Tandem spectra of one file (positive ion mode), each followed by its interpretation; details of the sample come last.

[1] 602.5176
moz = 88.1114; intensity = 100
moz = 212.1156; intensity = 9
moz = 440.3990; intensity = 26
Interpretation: Ion formula probably C35H70NO6+. The selected precursor is its M+2 isotope peak. RT = 7.9 min

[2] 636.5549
moz = 337.2833; intensity = 4
moz = 339.2890; intensity = 9; annotation = C21H39O3+
moz = 556.4407; intensity = 5
moz = 556.4608; intensity = 3
moz = 601.5173; intensity = 100; annotation = C39H69O4+
moz = 601.5900; intensity = 3
moz = 619.5229; intensity = 13
moz = 636.5590; intensity = 22; annotation = precursor
Interpretation: Ion formula probably C39H74NO5+. RT = 7.8 min

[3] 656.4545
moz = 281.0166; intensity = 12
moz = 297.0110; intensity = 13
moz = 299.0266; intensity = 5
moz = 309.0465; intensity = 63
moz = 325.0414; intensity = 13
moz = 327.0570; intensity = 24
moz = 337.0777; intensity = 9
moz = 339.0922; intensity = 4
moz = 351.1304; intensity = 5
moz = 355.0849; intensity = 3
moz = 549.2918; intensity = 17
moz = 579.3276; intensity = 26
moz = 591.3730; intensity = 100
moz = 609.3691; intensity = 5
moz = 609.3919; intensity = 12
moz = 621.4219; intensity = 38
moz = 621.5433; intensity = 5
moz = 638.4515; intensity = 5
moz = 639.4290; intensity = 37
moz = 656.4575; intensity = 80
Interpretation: Neutral losses: NH3 to 639.4290, H2O + NH3 to 621.4219. RT = 7.4 min

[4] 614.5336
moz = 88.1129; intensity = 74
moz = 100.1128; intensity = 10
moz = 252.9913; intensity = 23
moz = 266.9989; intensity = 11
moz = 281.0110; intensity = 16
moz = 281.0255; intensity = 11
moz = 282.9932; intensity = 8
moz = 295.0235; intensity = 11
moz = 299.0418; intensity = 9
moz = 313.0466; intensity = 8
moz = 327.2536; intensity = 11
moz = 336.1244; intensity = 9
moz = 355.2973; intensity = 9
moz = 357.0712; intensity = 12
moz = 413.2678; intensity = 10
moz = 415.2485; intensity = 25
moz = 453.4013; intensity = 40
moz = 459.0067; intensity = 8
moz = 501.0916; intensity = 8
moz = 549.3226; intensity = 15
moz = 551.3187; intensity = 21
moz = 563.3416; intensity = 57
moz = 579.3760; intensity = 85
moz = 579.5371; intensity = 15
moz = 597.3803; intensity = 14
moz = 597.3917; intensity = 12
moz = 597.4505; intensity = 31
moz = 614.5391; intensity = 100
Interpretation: Ion formula probably C36H72NO6+. RT = 7.9 min

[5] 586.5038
moz = 88.1117; intensity = 21
moz = 239.2355; intensity = 6
moz = 285.2418; intensity = 6; annotation = C17H33O3+
moz = 313.2741; intensity = 100; annotation = C19H37O3+
moz = 327.2386; intensity = 7
moz = 341.3049; intensity = 7; annotation = C21H41O3+
moz = 425.3526; intensity = 6
moz = 425.3767; intensity = 3
moz = 512.2820; intensity = 7
moz = 551.3550; intensity = 3
moz = 551.4945; intensity = 68
moz = 551.5129; intensity = 33
moz = 569.4328; intensity = 9
moz = 569.5195; intensity = 9
moz = 584.6823; intensity = 4
Interpretation: Ion formula probably C34H68NO6+. RT = 7.9 min

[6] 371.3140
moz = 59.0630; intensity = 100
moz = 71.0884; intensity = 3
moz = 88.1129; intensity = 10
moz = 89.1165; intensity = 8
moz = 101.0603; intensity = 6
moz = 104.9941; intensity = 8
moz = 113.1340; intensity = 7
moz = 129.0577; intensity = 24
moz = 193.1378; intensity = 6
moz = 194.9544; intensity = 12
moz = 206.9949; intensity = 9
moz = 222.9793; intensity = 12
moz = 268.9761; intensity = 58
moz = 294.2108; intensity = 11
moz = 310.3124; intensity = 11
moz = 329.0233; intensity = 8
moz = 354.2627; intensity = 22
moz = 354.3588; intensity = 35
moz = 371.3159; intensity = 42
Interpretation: By mass alone: 101.0603 C5H9O2+, 88.1129 C5H14N+. RT = 7.8 min

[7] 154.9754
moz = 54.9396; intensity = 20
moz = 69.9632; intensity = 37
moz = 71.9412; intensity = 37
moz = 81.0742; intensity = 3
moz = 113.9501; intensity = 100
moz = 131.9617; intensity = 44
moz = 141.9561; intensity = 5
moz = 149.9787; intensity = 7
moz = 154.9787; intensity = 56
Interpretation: Reads as inorganic or metal-containing ion. RT = 8.2 min

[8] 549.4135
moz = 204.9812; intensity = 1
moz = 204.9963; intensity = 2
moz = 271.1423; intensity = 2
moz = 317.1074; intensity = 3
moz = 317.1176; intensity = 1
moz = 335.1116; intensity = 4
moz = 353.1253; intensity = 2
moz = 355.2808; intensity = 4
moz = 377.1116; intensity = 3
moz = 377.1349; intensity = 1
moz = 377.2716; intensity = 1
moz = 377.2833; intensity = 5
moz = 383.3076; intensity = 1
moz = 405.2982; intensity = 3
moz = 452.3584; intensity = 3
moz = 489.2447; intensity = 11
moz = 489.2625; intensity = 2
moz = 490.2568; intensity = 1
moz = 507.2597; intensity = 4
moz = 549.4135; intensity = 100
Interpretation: The ion is C31H58NaO6+. Another ion of the same compound would help confirm this. RT = 6.9 min

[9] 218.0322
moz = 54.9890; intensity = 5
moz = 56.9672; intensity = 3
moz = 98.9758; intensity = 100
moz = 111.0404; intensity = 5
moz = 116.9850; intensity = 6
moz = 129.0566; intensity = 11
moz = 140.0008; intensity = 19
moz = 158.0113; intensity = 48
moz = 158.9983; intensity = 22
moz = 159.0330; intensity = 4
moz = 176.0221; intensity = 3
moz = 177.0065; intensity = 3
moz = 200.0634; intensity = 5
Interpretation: Likely calcium adduct ion: CaC6H12NO5+. RT = 8.1 min

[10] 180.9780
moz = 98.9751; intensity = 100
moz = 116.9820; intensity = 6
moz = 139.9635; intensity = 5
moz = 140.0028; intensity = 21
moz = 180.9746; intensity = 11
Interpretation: Reads as inorganic or metal-containing ion. RT = 8.5 min

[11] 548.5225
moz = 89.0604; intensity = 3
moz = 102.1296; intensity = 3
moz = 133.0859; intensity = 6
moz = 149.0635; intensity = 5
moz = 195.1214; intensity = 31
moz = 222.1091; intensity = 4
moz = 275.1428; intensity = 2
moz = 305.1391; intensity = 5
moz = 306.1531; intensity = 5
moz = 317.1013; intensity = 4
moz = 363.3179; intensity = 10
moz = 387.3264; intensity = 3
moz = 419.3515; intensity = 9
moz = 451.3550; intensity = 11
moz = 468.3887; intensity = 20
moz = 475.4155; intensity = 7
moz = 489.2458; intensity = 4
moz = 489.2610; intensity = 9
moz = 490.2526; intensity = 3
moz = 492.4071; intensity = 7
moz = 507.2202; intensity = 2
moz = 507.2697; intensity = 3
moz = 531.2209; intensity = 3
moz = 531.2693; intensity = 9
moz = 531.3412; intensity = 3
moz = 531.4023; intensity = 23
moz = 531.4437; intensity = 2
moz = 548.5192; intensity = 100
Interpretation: By mass alone: 89.0604 C4H9O2+. RT = 6.9 min

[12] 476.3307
moz = 235.0522; intensity = 16; annotation = C12H12O3P+
moz = 291.1149; intensity = 29; annotation = C16H20O3P+
moz = 347.1775; intensity = 92; annotation = C20H28O3P+
moz = 403.2407; intensity = 52; annotation = C24H36O3P+
moz = 459.3028; intensity = 100; annotation = C28H44O3P+
moz = 476.3262; intensity = 25; annotation = precursor
Interpretation: Tentatively bis(2,4-ditert-butylphenyl) hydrogen phosphite, CC(C)(C)c1ccc(OP(O)Oc2ccc(C(C)(C)C)cc2C(C)(C)C)c(C(C)(C)C)c1 (C28H43O3P, [M+NH4]+). Class: Benzene and substituted derivatives. RT = 7.5 min.
Chance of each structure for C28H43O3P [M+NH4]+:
  bis(2,4-ditert-butylphenyl) hydrogen phosphite, CC(C)(C)c1ccc(OP(O)Oc2ccc(C(C)(C)C)cc2C(C)(C)C)c(C(C)(C)C)c1, p=0.55
  not listed, p=0.45

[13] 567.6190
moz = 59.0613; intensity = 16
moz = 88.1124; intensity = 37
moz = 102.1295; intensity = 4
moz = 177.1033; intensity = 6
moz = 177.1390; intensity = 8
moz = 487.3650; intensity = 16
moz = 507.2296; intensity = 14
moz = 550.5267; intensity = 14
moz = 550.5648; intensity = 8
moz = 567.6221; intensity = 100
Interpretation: By mass alone: 88.1124 C5H14N+, 59.0613 C2H7N2+. RT = 7.9 min

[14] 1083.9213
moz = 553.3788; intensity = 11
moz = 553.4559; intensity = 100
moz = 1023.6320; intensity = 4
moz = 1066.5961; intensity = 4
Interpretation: Ion formula probably C70H124NaO6+. Another ion of the same compound would help confirm this. RT = 8.3 min

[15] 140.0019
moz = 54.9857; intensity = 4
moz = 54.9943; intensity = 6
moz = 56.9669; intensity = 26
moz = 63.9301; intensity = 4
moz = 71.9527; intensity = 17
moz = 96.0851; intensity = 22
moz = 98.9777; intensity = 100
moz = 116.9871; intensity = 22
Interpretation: Reads as inorganic or metal-containing ion. RT = 8.5 min

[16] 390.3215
moz = 57.0722; intensity = 3
moz = 127.1114; intensity = 5; annotation = C8H15O+
moz = 155.1422; intensity = 6; annotation = C10H19O+
moz = 201.1476; intensity = 30; annotation = C11H21O3+
moz = 229.1443; intensity = 4
moz = 229.1782; intensity = 30
moz = 355.2837; intensity = 100; annotation = C21H39O4+
moz = 373.3022; intensity = 6
moz = 390.3271; intensity = 5
Interpretation: Ion formula probably C21H44NO5+. RT = 6.9 min

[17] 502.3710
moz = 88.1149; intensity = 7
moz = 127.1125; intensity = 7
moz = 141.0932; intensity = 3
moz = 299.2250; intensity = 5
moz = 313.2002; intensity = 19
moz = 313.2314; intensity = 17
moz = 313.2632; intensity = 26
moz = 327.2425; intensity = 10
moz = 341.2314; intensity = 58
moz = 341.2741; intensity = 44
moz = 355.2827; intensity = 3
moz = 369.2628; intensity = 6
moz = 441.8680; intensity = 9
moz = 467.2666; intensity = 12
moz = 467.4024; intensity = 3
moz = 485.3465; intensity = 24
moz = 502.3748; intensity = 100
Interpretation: Neutral losses: NH3 to 485.3465. By mass alone: 127.1125 C8H15O+. RT = 7.7 min

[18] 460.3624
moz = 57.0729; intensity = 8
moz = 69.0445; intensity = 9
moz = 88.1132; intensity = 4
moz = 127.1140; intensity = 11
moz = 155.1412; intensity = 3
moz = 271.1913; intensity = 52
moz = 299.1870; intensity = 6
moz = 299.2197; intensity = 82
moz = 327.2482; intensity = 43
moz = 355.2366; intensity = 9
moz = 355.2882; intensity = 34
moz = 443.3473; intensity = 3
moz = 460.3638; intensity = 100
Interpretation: Ion formula probably C23H51NNaO6+. Another ion of the same compound would help confirm this. RT = 7.0 min

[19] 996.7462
moz = 291.2323; intensity = 7; annotation = C19H31O2+
moz = 655.4919; intensity = 11; annotation = C41H67O6+
moz = 671.4868; intensity = 24; annotation = C41H67O7+
moz = 961.7131; intensity = 34; annotation = C60H97O9+
moz = 979.7214; intensity = 100; annotation = C60H99O10+
moz = 996.7485; intensity = 87; annotation = precursor
Interpretation: Ion formula probably C60H102NO10+. RT = 8.4 min

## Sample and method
Sample origin: Homo sapiens
Clinical group: proliferative diabetic retinopathy
Material: vitreous body
Method: positive mode
Title: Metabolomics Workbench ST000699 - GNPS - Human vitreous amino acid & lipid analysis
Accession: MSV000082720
